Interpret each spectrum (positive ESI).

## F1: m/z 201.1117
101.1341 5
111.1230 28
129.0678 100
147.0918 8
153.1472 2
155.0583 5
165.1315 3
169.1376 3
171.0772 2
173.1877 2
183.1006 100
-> Tentative composition C10H17O4+. A better scan would help confirm this. Some main peaks are unassigned, so the spectrum may be mixed. Eluted at 7.7 min.

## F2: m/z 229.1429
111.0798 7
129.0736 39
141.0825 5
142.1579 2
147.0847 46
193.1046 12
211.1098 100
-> The ion is C12H21O4+. A better scan would help confirm this. Some main peaks are unassigned, so the spectrum may be mixed. Eluted at 7.7 min.

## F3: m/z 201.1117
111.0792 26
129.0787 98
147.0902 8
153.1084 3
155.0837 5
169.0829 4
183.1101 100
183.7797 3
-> Tentative composition C10H17O4+. A better scan would help confirm this. Some main peaks are unassigned, so the spectrum may be mixed. Eluted at 7.7 min.

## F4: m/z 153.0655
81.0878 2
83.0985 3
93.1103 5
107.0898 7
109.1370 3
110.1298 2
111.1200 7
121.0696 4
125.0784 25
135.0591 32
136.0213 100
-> Tentative composition C7H9N2O2+. A better scan would help confirm this. Some main peaks are unassigned, so the spectrum may be mixed. Eluted at 7.7 min.

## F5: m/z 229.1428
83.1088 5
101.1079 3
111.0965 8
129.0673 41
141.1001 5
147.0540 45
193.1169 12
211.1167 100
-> The ion is C12H21O4+. A better scan would help confirm this. Some main peaks are unassigned, so the spectrum may be mixed. Eluted at 7.7 min.

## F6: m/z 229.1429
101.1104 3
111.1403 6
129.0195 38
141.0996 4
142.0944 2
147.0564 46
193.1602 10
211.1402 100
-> Tentative composition C12H21O4+. A better scan would help confirm this. Some main peaks are unassigned, so the spectrum may be mixed. Eluted at 7.8 min.

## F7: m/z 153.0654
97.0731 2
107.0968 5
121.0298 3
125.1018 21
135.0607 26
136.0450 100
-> Tentative composition C7H9N2O2+. A better scan would help confirm this. Some main peaks are unassigned, so the spectrum may be mixed. Eluted at 7.8 min.

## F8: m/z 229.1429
101.1056 3
111.0777 7
129.0536 35 C6H9O3+
141.0621 4
147.0657 41 C6H11O4+
193.1089 11
197.0096 2
211.1348 100 C12H19O3+
-> Tentative composition C12H21O4+. A better scan would help confirm this. Confidence 0.81. Eluted at 7.8 min.

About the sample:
Species: Homo sapiens
Instrument: LTQ Orbitrap Velos (Thermo Scientific)
Material: maternal plasma
Project: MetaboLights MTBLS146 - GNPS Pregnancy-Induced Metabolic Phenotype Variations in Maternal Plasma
Keywords: Homo sapiens
